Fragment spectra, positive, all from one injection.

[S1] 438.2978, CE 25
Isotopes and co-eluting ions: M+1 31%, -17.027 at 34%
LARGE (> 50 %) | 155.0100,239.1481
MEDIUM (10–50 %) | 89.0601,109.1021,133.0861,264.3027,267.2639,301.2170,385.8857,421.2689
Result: Ion formula probably C21H45NO6P+. The call may need more than this one scan. Confidence 0.57. Retention 22.5 min.
Annotated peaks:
- 109.1021: C8H13+
- 155.0100: C3H8O5P+
- 301.2170: C20H29O2+

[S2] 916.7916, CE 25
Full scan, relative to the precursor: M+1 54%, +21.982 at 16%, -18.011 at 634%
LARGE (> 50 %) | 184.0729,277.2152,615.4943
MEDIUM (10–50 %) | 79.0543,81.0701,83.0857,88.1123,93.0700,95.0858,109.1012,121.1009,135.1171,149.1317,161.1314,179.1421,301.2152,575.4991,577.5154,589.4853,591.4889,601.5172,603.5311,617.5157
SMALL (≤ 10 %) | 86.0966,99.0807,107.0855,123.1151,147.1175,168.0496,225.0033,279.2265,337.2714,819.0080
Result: Fragments with one fitting formula: 147.1175 C11H15+, 135.1171 C10H15+, 121.1009 C9H13+, 109.1012 C8H13+, 107.0855 C8H11+, 99.0807 C6H11O+, 95.0858 C7H11+, 93.0700 C7H9+, 88.1123 C5H14N+, 86.0966 C5H12N+, 83.0857 C6H11+, 81.0701 C6H9+, 79.0543 C6H7+. Retention 22.7 min.

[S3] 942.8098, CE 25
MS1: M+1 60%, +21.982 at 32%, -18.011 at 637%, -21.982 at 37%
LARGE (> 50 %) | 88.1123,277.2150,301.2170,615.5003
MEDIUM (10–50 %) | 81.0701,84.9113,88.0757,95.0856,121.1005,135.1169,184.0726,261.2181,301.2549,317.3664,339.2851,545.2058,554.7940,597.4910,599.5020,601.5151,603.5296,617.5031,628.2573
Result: Fragments with one fitting formula: 135.1169 C10H15+, 95.0856 C7H11+, 88.1123 C5H14N+, 88.0757 C4H10NO+, 81.0701 C6H9+. Retention 22.7 min.

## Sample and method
Species: Mus musculus
Instrument: Thermo Q Exactive Plus Orbitrap
This injection: material: liver; method: positive mode, reversed phase C18; treatment: 24 h fasting, no NAC; genotype: wild type; chromatography: Reversed phase; ACQUITY UPLC CSH C18 (100 x 2.1mm,1.7um)
Title: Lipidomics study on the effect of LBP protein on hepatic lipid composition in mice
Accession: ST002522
